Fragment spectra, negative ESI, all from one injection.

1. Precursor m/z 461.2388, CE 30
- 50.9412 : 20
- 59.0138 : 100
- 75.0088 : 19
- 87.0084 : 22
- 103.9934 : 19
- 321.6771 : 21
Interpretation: Best ion formula, uncertain: C22H37O10-. (p = 0.82) The spectrum may be mixed. Elutes at 1.4 min.
Assigned peaks: 59.0138: C2H3O2- | 75.0088: C2H3O3- | 87.0084: C3H3O3-

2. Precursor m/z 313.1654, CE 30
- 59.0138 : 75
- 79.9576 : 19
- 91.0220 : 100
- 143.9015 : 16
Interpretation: Best ion formula, uncertain: C16H25O6-. A better scan would help confirm this. Much of the strong signal is not assigned to this ion. The spectrum may be mixed. Elutes at 1.4 min.

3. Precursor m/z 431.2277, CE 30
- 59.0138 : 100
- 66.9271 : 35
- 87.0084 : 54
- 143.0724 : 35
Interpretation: Composition C21H35O9-; not identified further. A better scan would help confirm this. (p = 0.96) The spectrum may be mixed. Elutes at 1.4 min.
Assigned peaks: 59.0138: C2H3O2- | 87.0084: C3H3O3-

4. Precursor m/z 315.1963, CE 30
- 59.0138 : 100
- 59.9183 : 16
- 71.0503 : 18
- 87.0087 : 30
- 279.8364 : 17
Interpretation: Composition C20H27O3-; not identified further. A better scan would help confirm this. (p = 0.95) The spectrum may be mixed. Elutes at 1.4 min.
Assigned peaks: 59.0138: C2H3O2- | 71.0503: C4H7O- | 87.0087: C3H3O3-

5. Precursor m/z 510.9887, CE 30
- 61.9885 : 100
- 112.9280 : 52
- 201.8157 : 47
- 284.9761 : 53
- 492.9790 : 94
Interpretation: Reads as inorganic or metal-containing ion. (p = 0.65) The spectrum may be mixed. Elutes at 1.4 min.

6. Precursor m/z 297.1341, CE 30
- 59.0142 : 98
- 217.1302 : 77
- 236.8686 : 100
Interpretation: Best ion formula, uncertain: C15H21O6-. A better scan would help confirm this. The spectrum may be mixed. Elutes at 1.4 min.

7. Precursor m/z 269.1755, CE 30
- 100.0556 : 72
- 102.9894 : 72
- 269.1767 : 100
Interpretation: Composition C15H25O4-; not identified further. A better scan would help confirm this. The spectrum may be mixed. Elutes at 1.4 min.

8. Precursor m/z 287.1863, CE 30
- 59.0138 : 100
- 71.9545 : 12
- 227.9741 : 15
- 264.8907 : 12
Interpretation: Likely formula C15H28O5 ([M-H]-, ion C15H27O5-). (p = 0.73) The spectrum may be mixed. Elutes at 1.4 min.
Assigned peaks: 59.0138: C2H3O2-

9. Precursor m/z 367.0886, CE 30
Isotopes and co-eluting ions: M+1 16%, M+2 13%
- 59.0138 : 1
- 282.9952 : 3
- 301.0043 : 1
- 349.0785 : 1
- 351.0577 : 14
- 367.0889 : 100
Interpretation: Reads as metal adduct ion. (p = 0.60). Elutes at 1.4 min.

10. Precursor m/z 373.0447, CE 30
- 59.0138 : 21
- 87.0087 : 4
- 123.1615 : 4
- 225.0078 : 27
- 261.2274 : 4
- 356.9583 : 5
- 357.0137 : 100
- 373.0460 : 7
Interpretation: Formula candidates: C15H18ClN2O3S2- (78% of fragment height). Elutes at 1.4 min.

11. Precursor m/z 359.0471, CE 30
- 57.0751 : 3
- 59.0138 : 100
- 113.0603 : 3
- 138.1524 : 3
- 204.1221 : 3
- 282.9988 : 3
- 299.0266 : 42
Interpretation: Formula candidates: C22H12ClO3- (66% of fragment height); C14H16ClN2O5S- (66% of fragment height). Mass differences fit C2H4O2 to 299.0266. Elutes at 1.4 min.

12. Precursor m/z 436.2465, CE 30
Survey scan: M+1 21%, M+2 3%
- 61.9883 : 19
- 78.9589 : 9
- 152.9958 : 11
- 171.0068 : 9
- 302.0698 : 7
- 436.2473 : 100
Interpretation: Best ion formula, uncertain: C20H39NO7P-. (p = 0.73). Elutes at 1.4 min.
Assigned peaks: 78.9589: O3P- | 152.9958: C3H6O5P- | 171.0068: C3H8O6P- | 436.2473: C20H39NO7P- precursor

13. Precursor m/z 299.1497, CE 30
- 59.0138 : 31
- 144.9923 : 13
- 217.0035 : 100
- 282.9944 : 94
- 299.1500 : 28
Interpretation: Composition C15H23O6-; not identified further. This ion alone may not settle the call. The spectrum may be mixed. Elutes at 1.4 min.

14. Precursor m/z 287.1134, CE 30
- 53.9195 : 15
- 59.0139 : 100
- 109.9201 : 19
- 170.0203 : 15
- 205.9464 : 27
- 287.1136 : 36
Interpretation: Composition C13H19O7-; not identified further. A better scan would help confirm this. (p = 0.92) The spectrum may be mixed. Elutes at 1.4 min.
Assigned peaks: 59.0139: C2H3O2- | 287.1136: C13H19O7- precursor

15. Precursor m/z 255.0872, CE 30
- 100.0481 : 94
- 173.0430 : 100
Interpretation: Composition C12H15O6-; not identified further. A better scan would help confirm this. The spectrum may be mixed. Elutes at 1.4 min.

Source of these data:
Species: Caenorhabditis elegans
MS platform: Thermo Orbitrap ID-X Tribrid
Preparation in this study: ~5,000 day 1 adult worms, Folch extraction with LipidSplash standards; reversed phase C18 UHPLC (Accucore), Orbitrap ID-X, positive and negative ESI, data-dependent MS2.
Study design: Lipidomics of C. elegans comparing wild type, osm-8 null mutants and osm-8; ptr-23 double mutants grown under isotonic conditions. The study asks how skin-expressed osm-8 and ptr-23 alter lysosomal lipids such as BMP.
Material: whole worms (day 1 adults)
Method: negative mode lipidomics, C18
Time: day 1 adult
Medium: NGM plates with OP50, 51 mM NaCl
Genotype: wild type
Project: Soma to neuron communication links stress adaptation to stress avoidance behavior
